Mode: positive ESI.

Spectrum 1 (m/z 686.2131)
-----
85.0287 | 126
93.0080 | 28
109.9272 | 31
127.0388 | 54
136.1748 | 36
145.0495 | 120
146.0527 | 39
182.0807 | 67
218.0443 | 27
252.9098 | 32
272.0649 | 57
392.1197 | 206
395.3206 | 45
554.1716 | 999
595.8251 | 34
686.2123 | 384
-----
Precursor loses C5H8O4 to 554.1716. By mass alone: 145.0495 C6H9O4+, 127.0388 C6H7O3+, 85.0287 C4H5O2+. No confident formula. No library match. Retention time: 111 s.

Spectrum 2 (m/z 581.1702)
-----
54.0293 | 21
69.0342 | 30
81.0341 | 78 [C5H5O+]
85.0292 | 105 [C4H5O2+]
99.0446 | 41 [C5H7O2+]
109.0289 | 102 [C6H5O2+]
127.0387 | 173 [C6H7O3+]
139.0389 | 48 [C7H7O3+]
140.9274 | 25
145.0501 | 68 [C6H9O4+]
151.0393 | 44 [C8H7O3+]
155.0340 | 37
158.1018 | 26
161.0234 | 25
172.0749 | 25
179.0334 | 159 [C9H7O4+]
193.0501 | 56 [C10H9O4+]
207.0293 | 71 [C10H7O5+]
211.0606 | 37
221.0451 | 77
225.0393 | 45 [C10H9O6+]
239.0550 | 102 [C11H11O6+]
246.0041 | 24
257.0647 | 999 [C11H13O7+]
374.0290 | 24
401.1074 | 52 [C17H21O11+ loss of C6H12O6]
419.1172 | 238 [C17H23O12+ loss of C6H10O5]
561.7679 | 27
-----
C23H33O17+; most likely C23H32O17 as [M+H]+. No structure assigned. Retention time: 115 s.

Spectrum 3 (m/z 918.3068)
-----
81.0339 | 118 [C5H5O+]
85.0291 | 59 [C4H5O2+]
89.0617 | 43
122.8465 | 40
127.0394 | 62 [C6H7O3+]
139.0389 | 153 [C7H7O3+]
151.0390 | 91 [C8H7O3+]
165.0543 | 71 [C9H9O3+]
179.0334 | 172 [C9H7O4+]
193.0493 | 194 [C10H9O4+]
207.0283 | 132 [C10H7O5+]
207.0651 | 57 [C11H11O4+]
211.0600 | 297 [C10H11O5+]
221.0440 | 117 [C11H9O5+]
223.0595 | 174 [C11H11O5+]
235.0608 | 55
239.0546 | 718 [C11H11O6+]
257.0650 | 916 [C11H13O7+]
271.0806 | 999 [C12H15O7+]
289.0920 | 84 [C12H17O8+]
339.9005 | 52
408.4290 | 57
555.4655 | 55
649.3580 | 52
-----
C36H56NO26+; most likely C18H26O13 as [2M+NH4]+. No structure assigned. This ion alone may not settle the call. Retention time: 121 s.

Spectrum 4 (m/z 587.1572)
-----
70.9157 | 14
220.0437 | 16
282.3168 | 19
317.0836 | 108 [C11H18NaO9+]
335.0942 | 100 [C11H20NaO10+]
337.3911 | 27
364.0889 | 16
389.0995 | 18
455.1167 | 33
587.1564 | 999 [C23H32NaO16+ (precursor)]
-----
Best ion formula, uncertain: C23H32NaO16+. Retention time: 123 s.
Possible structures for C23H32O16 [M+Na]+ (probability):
- COC(=O)C1=COC(OC2OC(CO)C(O)C(O)C2OC2OCC(O)C(O)C2O)C2CCC(=O)C12C(=O)OC (in silico), p=0.05
- COC(=O)C1=COC(OC2OC(CO)C(O)C(OC3OCC(O)C(O)C3O)C2O)C2CCC(=O)C12C(=O)OC (in silico), p=0.03
- COC(=O)C1=COC(OC2OC(CO)C(O)C(OC3OCC(O)C(O)C3O)C2O)C2C1C=CC2(O)C(=O)OC (in silico), p=0.03
- something else, p=0.89

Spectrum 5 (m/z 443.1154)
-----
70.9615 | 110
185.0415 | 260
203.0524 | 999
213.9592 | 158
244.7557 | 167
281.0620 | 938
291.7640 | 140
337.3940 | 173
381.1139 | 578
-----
Precursor loses C6H10O5 to 281.0620. Ranked ion formulas (unconfirmed): C17H24NaO12+ (70% of fragment height); C23H23O7S+ (63% of fragment height). If right, neutral C17H24O12, [M+Na]+. Assuming C17H24NaO12+: main product ions: 381.1139 C16H22NaO9+, 281.0620 C11H14NaO7+, 203.0524 C6H12NaO6+, 185.0415 C6H10NaO5+. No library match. Retention time: 125 s.

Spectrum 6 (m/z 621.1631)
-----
72.0721 | 34
203.0524 | 42 [C6H12NaO6+]
273.3206 | 40
427.0805 | 56
441.1013 | 253 [C17H22NaO12+ loss of C6H12O6]
459.1083 | 130 [C17H24NaO13+ loss of C6H10O5]
621.1632 | 999 [C23H34NaO18+ (precursor)]
-----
Best ion formula, uncertain: C23H34NaO18+. Retention time: 137 s.

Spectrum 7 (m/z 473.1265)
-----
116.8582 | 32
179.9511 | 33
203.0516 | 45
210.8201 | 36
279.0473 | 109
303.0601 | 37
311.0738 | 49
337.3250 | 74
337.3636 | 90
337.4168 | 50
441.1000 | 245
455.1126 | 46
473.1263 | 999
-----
Precursor loses CH4O to 441.1000, C6H10O5 to 311.0738. No confident formula. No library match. Retention time: 148 s.

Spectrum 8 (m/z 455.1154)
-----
171.0413 | 24
185.0417 | 100 [C6H10NaO5+]
187.0362 | 29
189.0518 | 23
193.0490 | 18
197.0203 | 56 [C10H6NaO3+]
203.0521 | 681 [C6H12NaO6+]
205.0462 | 31
215.0309 | 458 [C10H8NaO4+]
233.0415 | 883 [C10H10NaO5+]
257.0650 | 23
258.0682 | 39
275.0520 | 248 [C12H12NaO6+ loss of C6H12O6]
293.0637 | 45 [C12H14NaO7+ loss of C6H10O5]
377.0837 | 24
395.0942 | 429 [C16H20NaO10+ loss of C2H4O2]
437.1050 | 27
455.1148 | 999 [C18H24NaO12+ (precursor)]
-----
Likely Asperulosidic acid, CC(=O)OCC1=CC(O)C2C(C(=O)O)=COC(OC3OC(CO)C(O)C(O)C3O)C12 or a close isomer (C18H24O12, [M+Na]+). Retention time: 162 s.
Possible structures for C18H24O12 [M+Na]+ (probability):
- Asperulosidic acid, CC(=O)OCC1=CC(O)C2C(C(=O)O)=COC(OC3OC(CO)C(O)C(O)C3O)C12, p=0.12
- 6-O-Acetylscandoside, CC(=O)OC1C=C(CO)C2C(OC3OC(CO)C(O)C(O)C3O)OC=C(C(=O)O)C12, p=0.11
- CC(=O)OCC1=CC(O)C2C(C(=O)O)=COC(OC3C(CO)OC(O)C(O)C3O)C12, p=0.06
- CC(=O)OCC1=CC(O)C2C(C(=O)O)=COC(OCC3OC(O)C(O)C(O)C3O)C12, p=0.03
- something else, p=0.68

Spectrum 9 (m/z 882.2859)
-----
89.9195 | 61
115.1110 | 63 [C7H15O+]
147.0435 | 130 [C9H7O2+]
163.8313 | 59
175.0389 | 322 [C10H7O3+]
179.0459 | 64
193.0493 | 999 [C10H9O4+]
211.0598 | 794 [C10H11O5+]
327.3936 | 73
441.4922 | 72
-----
Best ion formula, uncertain: C36H52NO24+. This ion alone may not settle the call. Retention time: 164 s.

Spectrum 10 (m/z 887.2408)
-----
185.0427 | 57 [C6H10NaO5+]
203.0521 | 805 [C6H12NaO6+]
215.0311 | 600 [C10H8NaO4+]
233.0415 | 732 [C10H10NaO5+]
377.0828 | 29
395.0941 | 999 [C16H20NaO10+]
455.1150 | 961 [C18H24NaO12+]
-----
Best ion formula, uncertain: C36H48NaO24+. Retention time: 164 s.

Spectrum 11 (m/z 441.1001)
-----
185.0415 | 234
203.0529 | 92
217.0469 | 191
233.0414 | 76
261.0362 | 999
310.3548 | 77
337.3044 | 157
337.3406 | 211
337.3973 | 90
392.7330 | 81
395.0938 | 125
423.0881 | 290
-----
Precursor loses H2O to 423.0881, CH2O2 to 395.0938, C6H12O6 to 261.0362. Ranked ion formulas (unconfirmed): C17H22NaO12+ (66% of fragment height); C23H21O7S+ (58% of fragment height). If right, neutral C17H22O12, [M+Na]+. Assuming C17H22NaO12+: main product ions: 423.0881 C17H20NaO11+, 395.0938 C16H20NaO10+, 261.0362 C11H10NaO6+, 233.0414 C10H10NaO5+, 217.0469 C10H10NaO4+, 203.0529 C6H12NaO6+, 185.0415 C6H10NaO5+. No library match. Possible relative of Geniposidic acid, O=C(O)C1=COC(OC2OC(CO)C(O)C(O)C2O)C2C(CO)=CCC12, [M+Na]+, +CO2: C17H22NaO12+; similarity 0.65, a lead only. Retention time: 172 s.

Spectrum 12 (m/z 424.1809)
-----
79.0548 | 31
97.0827 | 27
107.0494 | 29
121.0652 | 31
125.0601 | 27
149.0594 | 184 [C9H9O2+]
159.0439 | 30
177.0542 | 343 [C10H9O3+]
179.0692 | 30
181.0857 | 64 [C10H13O3+]
191.0701 | 111 [C11H11O3+]
195.0647 | 326 [C10H11O4+]
209.0805 | 816 [C11H13O4+]
213.0762 | 41 [C10H13O5+]
227.0909 | 999 [C11H15O5+ loss of C6H15NO6]
245.1012 | 620 [C11H17O6+ loss of C6H13NO5]
263.1102 | 33
337.3613 | 73
337.4037 | 32
341.8008 | 33
383.0930 | 36
-----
C17H30NO11+; most likely C17H26O11 as [M+NH4]+. No structure assigned. Class: Prenol lipids. Retention time: 186 s.
Possible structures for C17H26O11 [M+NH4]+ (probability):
- Ipolamiide, COC(=O)C1=COC(OC2OC(CO)C(O)C(O)C2O)C2C(C)(O)CCC12O, p=0.29
- 5,9-epi-penstemoside, COC(=O)C1=COC(OC2OC(CO)C(O)C(O)C2O)C2C(C)CC(O)C12O, p=0.06
- Shanzhiside methyl ester, COC(=O)C1=COC(OC2OC(CO)C(O)C(O)C2O)C2C1C(O)CC2(C)O, p=0.06
- something else, p=0.59

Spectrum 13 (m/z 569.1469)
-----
81.0710 | 31
107.1102 | 35
123.9421 | 41
245.0420 | 102 [C11H10NaO5+]
314.0523 | 40
347.0942 | 603 [C12H20NaO10+]
380.4355 | 39
503.0425 | 39
569.1461 | 999 [C23H30NaO15+ (precursor)]
-----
Best ion formula, uncertain: C23H30NaO15+. Retention time: 206 s.
Possible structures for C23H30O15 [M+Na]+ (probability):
- COc1cc2ccc(=O)oc2c(OC)c1OC1OC(COC2OC(CO)C(O)C(O)C2O)C(O)C(O)C1O, p=0.12
- something else, p=0.88

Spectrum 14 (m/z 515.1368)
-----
321.0567 | 21
347.0941 | 542 [C12H20NaO10+ loss of C8H8O4]
483.1099 | 999 [C19H24NaO13+ loss of CH4O]
515.1364 | 790 [C20H28NaO14+ (precursor)]
-----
Best ion formula, uncertain: C20H28NaO14+. Retention time: 226 s.

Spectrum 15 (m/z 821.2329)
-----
163.0383 | 69 [C9H7O3+]
177.0543 | 32
179.0332 | 34
191.0338 | 35
205.0491 | 250 [C11H9O4+]
223.0598 | 237 [C11H11O5+]
239.0541 | 21
257.0650 | 999 [C11H13O7+]
419.1213 | 21
479.1185 | 26
497.1296 | 42 [C22H25O13+]
641.1670 | 77
-----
C34H45O23+; most likely C34H44O23 as [M+H]+. No structure assigned. Retention time: 230 s.
Possible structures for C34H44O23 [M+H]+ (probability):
- COC(=O)C1=COC(OC2OC(CO)C(O)C(O)C2O)C2C(=COC(O)C3(O)C4OC4C4C(C(=O)OC)=COC(OC5OC(CO)C(O)C(O)C5O)C43)C3OC3C12, p=0.38
- something else, p=0.62

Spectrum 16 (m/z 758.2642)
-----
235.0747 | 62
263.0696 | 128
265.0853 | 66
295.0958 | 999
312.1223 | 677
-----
Ranked ion formulas (unconfirmed): C37H44NO16+ (86% of fragment height). If right, neutral C37H40O16, [M+NH4]+. Assuming C37H44NO16+: main product ions: 312.1223 C18H18NO4+, 295.0958 C18H15O4+, 265.0853 C17H13O3+, 263.0696 C17H11O3+, 235.0747 C16H11O2+. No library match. Retention time: 243 s.

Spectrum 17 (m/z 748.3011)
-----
119.0855 | 153 [C9H11+]
137.0961 | 121 [C9H13O+]
143.0339 | 47 [C6H7O4+]
175.0386 | 759 [C10H7O3+]
219.1170 | 46 [C17H15+]
221.1322 | 97 [C17H17+]
235.0596 | 316 [C12H11O5+]
247.1112 | 49 [C18H15O+]
249.1274 | 71 [C18H17O+]
253.1219 | 63 [C17H17O2+]
263.1066 | 75 [C18H15O2+]
265.1219 | 340 [C18H17O2+]
267.1374 | 205 [C18H19O2+]
281.1163 | 236 [C18H17O3+]
283.1322 | 130 [C18H19O3+]
285.1475 | 111 [C18H21O3+]
293.1165 | 522 [C19H17O3+]
295.1320 | 243 [C19H19O3+]
311.1270 | 420 [C19H19O4+]
313.1426 | 255 [C19H21O4+]
325.1422 | 105 [C20H21O4+]
329.1378 | 68 [C19H21O5+]
331.1551 | 57
341.1378 | 999 [C20H21O5+]
353.1360 | 79
355.1532 | 533 [C21H23O5+]
371.1481 | 478 [C21H23O6+]
373.1637 | 316 [C21H25O6+]
-----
C33H50NO18+; most likely C33H46O18 as [M+NH4]+. No structure assigned. This scan alone may not settle the call. Retention time: 246 s.

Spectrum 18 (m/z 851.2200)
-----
83.8681 | 20
117.0561 | 23
131.0470 | 22
134.0681 | 24
197.0200 | 42 [C10H6NaO3+]
221.0722 | 23
275.0516 | 133 [C12H12NaO6+]
419.0945 | 60 [C18H20NaO10+]
437.1040 | 106 [C18H22NaO11+]
455.1161 | 170
471.8142 | 25
599.1567 | 999 [C24H32NaO16+]
617.1669 | 105 [C24H34NaO17+]
745.5862 | 38
745.7174 | 41
758.8363 | 33
851.2202 | 280 [C36H44NaO22+ (precursor)]
-----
Tentatively CC(=O)OCC1=CC(O)C2C(C(=O)OC3C(OC4OC=C5C(=O)OC6C=C(COC(C)=O)C4C56)OC(CO)C(O)C3O)=COC(OC3OC(CO)C(O)C(O)C3O)C12 or a related isomer (C36H44O22, [M+Na]+). Retention time: 259 s.
Possible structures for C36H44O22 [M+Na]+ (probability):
- CC(=O)OCC1=CC(O)C2C(C(=O)OC3C(OC4OC=C5C(=O)OC6C=C(COC(C)=O)C4C56)OC(CO)C(O)C3O)=COC(OC3OC(CO)C(O)C(O)C3O)C12, p=0.40
- CC(=O)OCC1=CC(O)C2C(C(=O)OCC3OC(OC4OC=C5C(=O)OC6C=C(COC(C)=O)C4C56)C(O)C(O)C3O)=COC(OC3OC(CO)C(O)C(O)C3O)C12, p=0.20
- CC(=O)OCC1=CC(O)C2C(C(=O)OC3C(O)C(CO)OC(OC4OC=C5C(=O)OC6C=C(COC(C)=O)C4C56)C3O)=COC(OC3OC(CO)C(O)C(O)C3O)C12 (in silico), p=0.03
- something else, p=0.37

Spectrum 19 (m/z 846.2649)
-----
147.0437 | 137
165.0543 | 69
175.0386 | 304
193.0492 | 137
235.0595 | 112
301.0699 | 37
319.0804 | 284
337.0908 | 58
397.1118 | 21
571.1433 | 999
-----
Composition C36H48NO22+; not identified further. Retention time: 260 s.

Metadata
Source: Pentas
Instrument: Orbitrap Fusion
Study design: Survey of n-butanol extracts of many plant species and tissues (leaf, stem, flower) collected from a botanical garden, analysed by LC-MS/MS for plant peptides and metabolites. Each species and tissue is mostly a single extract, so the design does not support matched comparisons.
Setting: botanical garden, adult live plants
Material: stem
Data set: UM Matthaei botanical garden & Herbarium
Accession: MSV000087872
